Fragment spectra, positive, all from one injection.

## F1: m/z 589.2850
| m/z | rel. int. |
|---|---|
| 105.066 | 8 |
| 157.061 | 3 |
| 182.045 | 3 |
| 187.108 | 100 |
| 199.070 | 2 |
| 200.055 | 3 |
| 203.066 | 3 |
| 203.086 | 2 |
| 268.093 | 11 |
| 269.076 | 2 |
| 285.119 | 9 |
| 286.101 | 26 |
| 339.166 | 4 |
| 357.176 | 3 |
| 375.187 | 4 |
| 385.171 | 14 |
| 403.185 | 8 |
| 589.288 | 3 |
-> Ion C24H41N6O11+, likely [M+H]+ of C24H40N6O11; structure open. A better scan would help confirm this. tR 55 s.
Peak formulas, by exact mass: 105.066 = C3H9N2O2+; 187.108 = C8H15N2O3+; 268.093 = C11H14N3O5+; 403.185 = C21H27N2O6+; 589.288 = precursor

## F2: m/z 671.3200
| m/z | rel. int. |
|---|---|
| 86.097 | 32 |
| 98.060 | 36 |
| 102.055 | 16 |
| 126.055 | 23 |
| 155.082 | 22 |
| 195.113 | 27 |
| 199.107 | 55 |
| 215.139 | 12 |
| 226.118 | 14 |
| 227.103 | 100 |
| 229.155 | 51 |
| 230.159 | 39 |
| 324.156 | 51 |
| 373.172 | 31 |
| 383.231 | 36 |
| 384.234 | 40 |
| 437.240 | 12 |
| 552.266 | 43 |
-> Fragments with one fitting formula: 102.055 C4H8NO2+, 98.060 C5H8NO+, 86.097 C5H12N+. Often a marker: 86.097 (leucine or isoleucine immonium); isomers are possible. tR 106 s.

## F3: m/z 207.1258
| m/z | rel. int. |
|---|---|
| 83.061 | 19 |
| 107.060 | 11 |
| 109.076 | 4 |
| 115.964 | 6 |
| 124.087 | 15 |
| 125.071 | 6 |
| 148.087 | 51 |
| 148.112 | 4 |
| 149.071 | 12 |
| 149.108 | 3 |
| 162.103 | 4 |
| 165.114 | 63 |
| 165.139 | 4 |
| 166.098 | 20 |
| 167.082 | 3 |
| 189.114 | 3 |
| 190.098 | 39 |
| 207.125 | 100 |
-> Fragments with one fitting formula: 166.098 C8H12N3O+, 165.114 C8H13N4+, 162.103 C9H12N3+, 148.112 C10H14N+, 148.087 C8H10N3+, 125.071 C6H9N2O+, 124.087 C6H10N3+, 109.076 C6H9N2+, 107.060 C6H7N2+, 83.061 C4H7N2+. tR 462 s.

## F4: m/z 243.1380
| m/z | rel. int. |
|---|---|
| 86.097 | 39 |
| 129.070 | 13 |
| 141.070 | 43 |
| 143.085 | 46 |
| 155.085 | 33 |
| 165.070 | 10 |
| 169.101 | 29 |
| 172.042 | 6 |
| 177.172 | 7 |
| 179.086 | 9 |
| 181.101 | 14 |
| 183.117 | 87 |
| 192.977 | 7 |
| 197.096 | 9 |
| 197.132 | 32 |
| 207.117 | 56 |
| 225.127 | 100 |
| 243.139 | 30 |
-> Losses from the precursor: H2O to 225.127, 2 H2O to 207.117, CH2O2 to 197.132, C2H4O2 to 183.117. Fragments with one fitting formula: 169.101 C13H13+, 155.085 C12H11+, 143.085 C11H11+, 141.070 C11H9+, 129.070 C10H9+, 86.097 C5H12N+. Often a marker: 86.097 (leucine or isoleucine immonium); isomers are possible. tR 185 s.

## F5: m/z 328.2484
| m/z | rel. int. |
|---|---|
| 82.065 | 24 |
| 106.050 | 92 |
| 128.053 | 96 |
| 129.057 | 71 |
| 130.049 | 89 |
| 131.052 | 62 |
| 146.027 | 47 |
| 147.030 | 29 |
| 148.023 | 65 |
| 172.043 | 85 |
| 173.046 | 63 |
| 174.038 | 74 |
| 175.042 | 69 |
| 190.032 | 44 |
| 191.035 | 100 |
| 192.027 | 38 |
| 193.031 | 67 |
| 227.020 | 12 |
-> The ion is C18H34NO4+. tR 244 s.

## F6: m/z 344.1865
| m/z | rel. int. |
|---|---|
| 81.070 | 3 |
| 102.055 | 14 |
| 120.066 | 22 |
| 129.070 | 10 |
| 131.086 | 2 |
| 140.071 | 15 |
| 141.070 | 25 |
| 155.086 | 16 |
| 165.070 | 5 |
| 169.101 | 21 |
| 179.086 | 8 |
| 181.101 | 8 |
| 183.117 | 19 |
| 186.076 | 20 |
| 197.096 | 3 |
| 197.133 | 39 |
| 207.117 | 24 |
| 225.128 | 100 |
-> Tentative composition C20H26NO4+. tR 266 s.
Peak formulas, by exact mass: 102.055 = C4H8NO2+; 120.066 = C4H10NO3+; 129.070 = C10H9+; 140.071 = C7H10NO2+; 141.070 = C11H9+; 155.086 = C12H11+; 165.070 = C13H9+; 169.101 = C13H13+; 179.086 = C14H11+; 181.101 = C14H13+; 183.117 = C14H15+; 186.076 = C8H12NO4+; 197.133 = C15H17+; 207.117 = C16H15+; 225.128 = C16H17O+

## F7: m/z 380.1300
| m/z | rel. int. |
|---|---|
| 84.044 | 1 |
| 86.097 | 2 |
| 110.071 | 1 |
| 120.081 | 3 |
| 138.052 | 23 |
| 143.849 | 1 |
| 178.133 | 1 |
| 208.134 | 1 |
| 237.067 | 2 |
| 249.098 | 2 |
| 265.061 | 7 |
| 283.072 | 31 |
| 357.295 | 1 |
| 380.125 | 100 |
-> Fragments with one fitting formula: 120.081 C8H10N+, 86.097 C5H12N+. tR 122 s.

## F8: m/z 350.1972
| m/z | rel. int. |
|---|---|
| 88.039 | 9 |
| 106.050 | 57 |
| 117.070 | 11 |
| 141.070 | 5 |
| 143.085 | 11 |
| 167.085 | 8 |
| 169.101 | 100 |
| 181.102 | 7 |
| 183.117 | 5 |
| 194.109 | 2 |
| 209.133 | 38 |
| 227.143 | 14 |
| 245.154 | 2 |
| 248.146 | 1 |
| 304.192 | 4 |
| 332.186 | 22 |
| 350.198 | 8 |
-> Tentative composition C19H28NO5+. tR 212 s.
Peak formulas, by exact mass: 88.039 = C3H6NO2+; 106.050 = C3H8NO3+; 117.070 = C9H9+; 141.070 = C11H9+; 143.085 = C11H11+; 167.085 = C13H11+; 169.101 = C13H13+; 181.102 = C14H13+; 183.117 = C14H15+; 209.133 = C16H17+; 227.143 = C16H19O+; 304.192 = C18H26NO3+; 332.186 = C19H26NO4+; 350.198 = precursor

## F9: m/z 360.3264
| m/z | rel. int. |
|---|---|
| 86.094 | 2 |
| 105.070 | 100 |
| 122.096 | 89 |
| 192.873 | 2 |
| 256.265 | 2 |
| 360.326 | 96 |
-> Tentatively C16 0 N-Acyl 2-phenylethylamine, CCCCCCCCCCCCCCCC(=O)NCCc1ccccc1 or a related isomer (C24H41NO, [M+H]+). tR 354 s.
Peak formulas, by exact mass: 105.070 = C8H9+; 122.096 = C8H12N+; 360.326 = precursor
Candidates for C24H41NO [M+H]+, with the chance of each: C16 0 N-Acyl 2-phenylethylamine, CCCCCCCCCCCCCCCC(=O)NCCc1ccccc1, p=0.51; something else, p=0.49

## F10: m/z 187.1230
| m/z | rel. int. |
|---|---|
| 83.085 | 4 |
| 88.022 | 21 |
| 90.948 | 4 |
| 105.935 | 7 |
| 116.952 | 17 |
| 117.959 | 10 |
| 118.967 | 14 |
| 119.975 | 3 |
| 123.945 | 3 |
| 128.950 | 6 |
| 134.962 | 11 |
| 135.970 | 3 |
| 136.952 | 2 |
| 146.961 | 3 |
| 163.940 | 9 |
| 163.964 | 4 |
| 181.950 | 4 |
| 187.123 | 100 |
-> Likely inorganic or metal-containing ion. tR 485 s.

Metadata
Organisms in the study include: Pseudomonas, Bacillus
MS platform: Q Exactive
Sample: time: 72 hours
Dataset: Pseud Bac timecourse
